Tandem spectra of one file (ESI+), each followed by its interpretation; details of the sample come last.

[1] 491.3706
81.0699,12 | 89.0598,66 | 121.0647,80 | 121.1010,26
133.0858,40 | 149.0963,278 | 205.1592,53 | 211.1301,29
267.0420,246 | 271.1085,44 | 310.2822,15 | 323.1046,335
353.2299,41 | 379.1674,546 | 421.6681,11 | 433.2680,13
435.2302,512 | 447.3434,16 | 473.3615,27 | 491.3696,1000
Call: Tentative composition C28H52NaO5+. A better scan would help confirm this. Observed at 6.7 min.

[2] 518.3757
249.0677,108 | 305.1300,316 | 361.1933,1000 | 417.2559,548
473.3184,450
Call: Mass differences fit C2H7N to 473.3184. Tentative formulas, best first: C31H53NO3P+ (score 0.24, explains 100%). Observed at 7.3 min.

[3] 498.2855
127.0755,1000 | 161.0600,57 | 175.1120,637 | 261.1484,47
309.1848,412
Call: Likely C=C(C)C(=O)OCCCOc1ccc(C(C)(C)c2ccc(OCCCOC(=O)C(=C)C)cc2)cc1 or a close isomer (C29H36O6, [M+NH4]+). Class: Benzene and substituted derivatives. (p = 0.78). Observed at 6.5 min.
Fragment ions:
- m/z 127.0755 C7H11O2+
- m/z 161.0600 C10H9O2+
- m/z 175.1120 C12H15O+
- m/z 261.1484 C16H21O3+
- m/z 309.1848 C21H25O2+ loss of C8H15NO4
Ranked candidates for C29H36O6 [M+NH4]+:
- C=C(C)C(=O)OC(C)COc1ccc(C(C)(C)c2ccc(OCC(C)OC(=O)C(=C)C)cc2)cc1 (18%)
- C=C(C)C(=O)OCCCOc1ccc(C(C)(C)c2ccc(OCCCOC(=O)C(=C)C)cc2)cc1 (16%)
- something else (66%)

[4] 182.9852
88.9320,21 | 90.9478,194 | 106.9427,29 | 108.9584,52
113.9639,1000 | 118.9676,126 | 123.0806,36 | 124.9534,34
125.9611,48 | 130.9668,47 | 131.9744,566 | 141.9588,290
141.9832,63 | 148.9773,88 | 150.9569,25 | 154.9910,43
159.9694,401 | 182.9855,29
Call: Reads as inorganic or metal-containing ion. (p = 0.80). Observed at 6.8 min.

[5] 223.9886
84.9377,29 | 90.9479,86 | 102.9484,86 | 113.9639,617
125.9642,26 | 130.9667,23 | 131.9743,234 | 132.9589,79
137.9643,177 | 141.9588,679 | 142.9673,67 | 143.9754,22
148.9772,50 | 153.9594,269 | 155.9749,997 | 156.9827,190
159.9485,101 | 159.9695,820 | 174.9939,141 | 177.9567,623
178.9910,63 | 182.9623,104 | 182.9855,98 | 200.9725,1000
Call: Reads as inorganic or metal-containing ion. (p = 0.80). Observed at 7.2 min.

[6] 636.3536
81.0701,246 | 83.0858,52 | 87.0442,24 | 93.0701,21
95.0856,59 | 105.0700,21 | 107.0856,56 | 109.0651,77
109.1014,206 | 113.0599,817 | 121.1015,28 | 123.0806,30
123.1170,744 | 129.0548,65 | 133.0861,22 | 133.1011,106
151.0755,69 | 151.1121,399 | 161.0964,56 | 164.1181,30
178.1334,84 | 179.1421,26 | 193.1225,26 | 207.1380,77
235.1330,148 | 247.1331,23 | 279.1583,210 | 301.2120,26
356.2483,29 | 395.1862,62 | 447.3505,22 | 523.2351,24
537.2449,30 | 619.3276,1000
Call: Mass differences fit NH3 to 619.3276. Tentative formulas, best first: C37H50NO8+ (score 0.64, explains 94%). If right, neutral C37H46O8, [M+NH4]+. Under C37H50NO8+: assigned ions: 619.3276 C37H47O8+, 395.1862 C24H27O5+, 279.1583 C16H23O4+, 235.1330 C14H19O3+, 207.1380 C13H19O2+, 161.0964 C11H13O+, 151.1121 C10H15O+, 151.0755 C9H11O2+, 133.1011 C10H13+, 129.0548 C6H9O3+, 123.1170 C9H15+, 113.0599 C6H9O2+, 109.1014 C8H13+, 109.0651 C7H9O+, 107.0856 C8H11+, 95.0856 C7H11+, 83.0858 C6H11+, 81.0701 C6H9+. Observed at 6.9 min.

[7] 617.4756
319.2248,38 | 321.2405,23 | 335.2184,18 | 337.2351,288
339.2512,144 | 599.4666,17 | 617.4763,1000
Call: Tentative composition C36H66NaO6+. (p = 0.68). Observed at 7.2 min.
Fragment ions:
- m/z 319.2248 C18H32NaO3+
- m/z 321.2405 C18H34NaO3+
- m/z 335.2184 C18H32NaO4+
- m/z 337.2351 C18H34NaO4+
- m/z 339.2512 C18H36NaO4+
- m/z 599.4666 C36H64NaO5+ loss of H2O
- m/z 617.4763 precursor

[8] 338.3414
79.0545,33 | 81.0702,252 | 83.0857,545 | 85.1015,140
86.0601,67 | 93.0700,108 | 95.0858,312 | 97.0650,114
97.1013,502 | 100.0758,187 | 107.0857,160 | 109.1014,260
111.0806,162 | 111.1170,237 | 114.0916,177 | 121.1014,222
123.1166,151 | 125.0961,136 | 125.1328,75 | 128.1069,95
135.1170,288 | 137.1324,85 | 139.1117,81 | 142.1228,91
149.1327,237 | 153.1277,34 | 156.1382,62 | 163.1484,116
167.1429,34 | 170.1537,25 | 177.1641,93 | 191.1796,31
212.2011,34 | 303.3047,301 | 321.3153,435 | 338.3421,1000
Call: Ion C22H44NO+, likely [M+H]+ of C22H43NO; structure open. (p = 0.98). Observed at 7.3 min.
Fragment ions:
- m/z 79.0545 C6H7+
- m/z 81.0702 C6H9+
- m/z 83.0857 C6H11+
- m/z 85.1015 C6H13+
- m/z 86.0601 C4H8NO+
- m/z 93.0700 C7H9+
- m/z 95.0858 C7H11+
- m/z 97.0650 C6H9O+
- m/z 97.1013 C7H13+
- m/z 100.0758 C5H10NO+
- m/z 107.0857 C8H11+
- m/z 109.1014 C8H13+
- m/z 111.0806 C7H11O+
- m/z 111.1170 C8H15+
- m/z 114.0916 C6H12NO+
- m/z 121.1014 C9H13+
- m/z 123.1166 C9H15+
- m/z 125.0961 C8H13O+
- m/z 125.1328 C9H17+
- m/z 128.1069 C7H14NO+
- m/z 135.1170 C10H15+
- m/z 137.1324 C10H17+
- m/z 139.1117 C9H15O+ loss of C13H29N
- m/z 142.1228 C8H16NO+ loss of C14H28
- m/z 149.1327 C11H17+ loss of C11H27NO
- m/z 153.1277 C10H17O+ loss of C12H27N
- m/z 156.1382 C9H18NO+ loss of C13H26
- m/z 163.1484 C12H19+ loss of C10H25NO
- m/z 167.1429 C11H19O+ loss of C11H25N
- m/z 170.1537 C10H20NO+ loss of C12H24
- m/z 177.1641 C13H21+ loss of C9H23NO
- m/z 212.2011 C13H26NO+ loss of C9H18
- m/z 303.3047 C22H39+ loss of H2O + NH3
- m/z 321.3153 C22H41O+ loss of NH3
- m/z 338.3421 precursor

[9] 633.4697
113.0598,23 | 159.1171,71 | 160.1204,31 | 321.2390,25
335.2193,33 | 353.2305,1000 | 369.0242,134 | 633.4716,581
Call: Ion C36H66NaO7+, likely [M+Na]+ of C36H66O7; structure open. Class: Fatty Acyls. (p = 0.85). Observed at 6.8 min.
Fragment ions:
- m/z 159.1171 C12H15+
- m/z 353.2305 C18H34NaO5+
- m/z 633.4716 precursor
Ranked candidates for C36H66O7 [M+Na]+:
- CCCCCCC(O)CC=CCCCCCCCC(=O)OOOC(=O)CCCCCCCC=CCC(O)CCCCCC (16%)
- CCCCCC=CCC(O)C(O)CCCCCCCC(=O)OOC(=O)CCCCCCCC=CCC(O)CCCCCC (in silico) (14%)
- something else (70%)

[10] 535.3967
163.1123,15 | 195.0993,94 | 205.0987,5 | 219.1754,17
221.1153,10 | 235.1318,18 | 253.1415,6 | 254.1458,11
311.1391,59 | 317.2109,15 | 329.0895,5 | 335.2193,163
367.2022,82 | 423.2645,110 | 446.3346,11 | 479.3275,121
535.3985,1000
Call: Tentative composition C30H56NaO6+. A better scan would help confirm this. Observed at 6.8 min.

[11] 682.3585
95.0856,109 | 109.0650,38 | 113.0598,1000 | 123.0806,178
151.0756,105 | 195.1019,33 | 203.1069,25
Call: Fragments with one fitting formula: 95.0856 C7H11+. Tentative formulas, best first: C38H52NO10+ (score 0.46, explains 100%). Observed at 6.5 min.

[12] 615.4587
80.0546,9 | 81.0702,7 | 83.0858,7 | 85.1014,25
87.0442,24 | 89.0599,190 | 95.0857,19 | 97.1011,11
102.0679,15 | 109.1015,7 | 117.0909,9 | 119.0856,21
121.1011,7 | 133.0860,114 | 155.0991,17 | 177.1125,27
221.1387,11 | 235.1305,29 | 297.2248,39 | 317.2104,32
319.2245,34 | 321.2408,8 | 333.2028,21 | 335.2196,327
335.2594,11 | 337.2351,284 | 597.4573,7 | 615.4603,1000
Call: Ion C36H64NaO6+, likely [M+Na]+ of C36H64O6; structure open. Class: Fatty Acyls. (p = 0.89). Observed at 7.2 min.
Fragment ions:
- m/z 85.1014 C6H13+
- m/z 87.0442 C4H7O2+
- m/z 95.0857 C7H11+
- m/z 119.0856 C9H11+
- m/z 235.1305 C12H20NaO3+
- m/z 319.2245 C18H32NaO3+
- m/z 333.2028 C18H30NaO4+
- m/z 335.2196 C18H32NaO4+
- m/z 337.2351 C18H34NaO4+
- m/z 615.4603 precursor

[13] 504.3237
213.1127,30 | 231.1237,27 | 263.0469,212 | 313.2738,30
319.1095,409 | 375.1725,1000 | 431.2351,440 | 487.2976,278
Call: [M+NH4]+ of C29H43O4P; best candidate, uncertain: CC(C)(C)c1cc2c(c(C(C)(C)C)c1)OP(=O)(O)Oc1c(cc(C(C)(C)C)cc1C(C)(C)C)C2. (p = 0.63). Observed at 6.6 min.
Fragment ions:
- m/z 263.0469 C13H12O4P+
- m/z 319.1095 C17H20O4P+ loss of C12H27N
- m/z 375.1725 C21H28O4P+ loss of C8H19N
- m/z 431.2351 C25H36O4P+ loss of C4H11N
- m/z 487.2976 C29H44O4P+ loss of NH3
Ranked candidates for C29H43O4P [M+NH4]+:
- CC(C)(C)c1cc2c(c(C(C)(C)C)c1)OP(=O)(O)Oc1c(cc(C(C)(C)C)cc1C(C)(C)C)C2 (63%)
- something else (37%)

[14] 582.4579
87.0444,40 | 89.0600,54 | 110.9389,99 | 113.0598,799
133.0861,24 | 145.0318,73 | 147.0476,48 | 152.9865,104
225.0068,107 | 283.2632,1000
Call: [M+NH4]+ of C30H60O9; a weak lead is CCCCCCCCCCCCCCCC(=O)OCCOCCOCCOCCOCCOCCOCCO or something close to it. Class: Fatty Acyls. A better scan would help confirm this. (p = 0.68). Observed at 6.7 min.
Fragment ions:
- m/z 89.0600 C4H9O2+
- m/z 113.0598 C6H9O2+
- m/z 283.2632 C18H35O2+
Ranked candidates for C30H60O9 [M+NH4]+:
- CCCCCCCCCCCCCCCC(=O)OCCOCCOCCOCCOCCOCCOCCO (68%)
- something else (32%)

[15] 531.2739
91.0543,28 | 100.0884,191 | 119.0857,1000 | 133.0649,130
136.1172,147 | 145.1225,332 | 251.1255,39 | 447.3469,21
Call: Tentative formulas, best first: C33H39O6+ (score 0.52, explains 79%). Under C33H39O6+: fragments: 145.1225 C8H17O2+, 133.0649 C9H9O+, 119.0857 C9H11+. Observed at 6.7 min.

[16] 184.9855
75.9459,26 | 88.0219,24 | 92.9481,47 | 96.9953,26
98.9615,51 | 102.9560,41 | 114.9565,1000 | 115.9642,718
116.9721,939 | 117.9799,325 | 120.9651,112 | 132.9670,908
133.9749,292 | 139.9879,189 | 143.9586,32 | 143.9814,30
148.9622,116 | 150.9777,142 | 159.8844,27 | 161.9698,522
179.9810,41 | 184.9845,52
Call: Reads as inorganic or metal-containing ion. (p = 0.80). Observed at 7.3 min.

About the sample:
Species: Homo sapiens
Acquired on: Q Exactive
Preparation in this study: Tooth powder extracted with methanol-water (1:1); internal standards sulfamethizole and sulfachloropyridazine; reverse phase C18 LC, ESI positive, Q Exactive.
Clinical group: no disease reported
Method: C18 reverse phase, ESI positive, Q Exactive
Extract: methanol-water (1:1)
Material: tooth powder
Dataset: phase2 1000 teeth
